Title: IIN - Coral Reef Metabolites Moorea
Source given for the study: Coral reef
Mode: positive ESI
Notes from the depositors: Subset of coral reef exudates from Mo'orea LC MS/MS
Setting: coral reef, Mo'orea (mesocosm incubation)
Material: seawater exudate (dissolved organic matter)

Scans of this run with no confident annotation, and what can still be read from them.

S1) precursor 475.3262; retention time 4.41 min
475.3270 100 [C24H44N4NaO4+ (precursor)], 447.3470 5, 440.1655 3, 422.1544 7, 394.1594 3, 376.1481 6, 362.1320 2, 328.2061 7, 316.1277 2, 273.1121 2, 215.1072 2 [C14H15O2+], 203.1088 2, 189.0916 3 [C12H13O2+], 181.0862 3 [C10H13O3+], 173.0604 2 [C11H9O2+], 171.0814 2 [C12H11O+], 163.0762 5 [C10H11O2+], 161.0963 3 [C11H13O+], 159.0809 2 [C11H11O+], 141.0553 2 [C7H9O3+], 137.0598 2 [C8H9O2+], 133.1013 3 [C10H13+], 133.0861 7, 131.0853 2 [C10H11+], 127.0756 3 [C7H11O2+], 125.0596 3 [C7H9O2+], 121.0652 3 [C8H9O+], 117.0547 7 [C5H9O3+], 111.0445 2 [C6H7O2+], 109.0649 5 [C7H9O+], 107.0857 2 [C8H11+], 105.0701 3 [C8H9+], 97.0652 3 [C6H9O+], 95.0494 7 [C6H7O+], 91.0548 2 [C7H7+], 89.0597 11
Result: Tentatively O=C1CCCCCNC(=O)CCCCCNC(=O)CCCCCNC(=O)CCCCCN1 or a related isomer (C24H44N4O4, [M+Na]+). Likely class: Lactams. This ion alone may not settle the call.

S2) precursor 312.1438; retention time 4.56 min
312.1442 100 [C15H22NO6+ (precursor)], 295.1556 20, 295.1176 65 [C15H19O6+ (NH3 lost)], 294.1342 82 [C15H20NO5+ (H2O lost)], 294.0984 18, 280.1909 13, 280.1183 23 [C14H18NO5+ (CH4O lost)], 277.1436 26, 277.1072 55 [C15H17O5+ (H2O + NH3 lost)], 276.1240 42 [C15H18NO4+ (2 H2O lost)], 266.8662 85, 266.1394 21 [C14H20NO4+ (CH2O2 lost)], 259.1325 15, 252.1235 13 [C13H18NO4+ (C2H4O2 lost)], 249.1120 29 [C14H17O4+ (CH5NO2 lost)], 248.1290 46 [C14H18NO3+ (CH2O2 + H2O lost)], 234.1133 19 [C13H16NO3+ (C2H6O3 lost)], 232.0973 16 [C13H14NO3+ (C2H8O3 lost)], 231.1384 14, 231.1017 28 [C14H15O3+ (CH7NO3 lost)], 205.1229 27 [C13H17O2+ (C2H5NO4 lost)], 203.1067 26 [C13H15O2+ (C2H7NO4 lost)], 200.0552 23 [C8H10NO5+ (C7H12O lost)], 189.0916 15 [C12H13O2+ (C3H9NO4 lost)], 187.1120 15 [C13H15O+ (C2H7NO5 lost)], 182.0450 59 [C8H8NO4+ (C7H14O2 lost)], 173.0961 14 [C12H13O+ (C3H9NO5 lost)], 159.1170 19 [C12H15+ (C3H7NO6 lost)], 157.1017 13 [C12H13+ (C3H9NO6 lost)], 154.0500 15 [C7H8NO3+ (C8H14O3 lost)], 136.0393 15 [C7H6NO2+ (C8H16O4 lost)], 119.0858 19 [C9H11+ (C6H11NO6 lost)], 113.0596 16 [C6H9O2+ (C9H13NO4 lost)], 107.0857 14 [C8H11+], 105.0701 17 [C8H9+], 93.0698 12 [C7H9+]
Result: Best ion formula, uncertain: C15H22NO6+.

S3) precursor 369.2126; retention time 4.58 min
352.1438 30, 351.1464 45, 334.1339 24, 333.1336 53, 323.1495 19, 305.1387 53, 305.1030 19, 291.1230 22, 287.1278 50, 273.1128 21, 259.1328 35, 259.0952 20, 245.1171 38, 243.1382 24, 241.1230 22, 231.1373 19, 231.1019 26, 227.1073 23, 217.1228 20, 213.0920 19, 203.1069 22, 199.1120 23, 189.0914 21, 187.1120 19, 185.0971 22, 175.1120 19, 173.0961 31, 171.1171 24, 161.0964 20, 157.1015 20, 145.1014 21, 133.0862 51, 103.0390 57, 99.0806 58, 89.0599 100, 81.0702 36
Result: Ion C16H33O9+, likely [M+H]+ of C16H32O9; structure open.
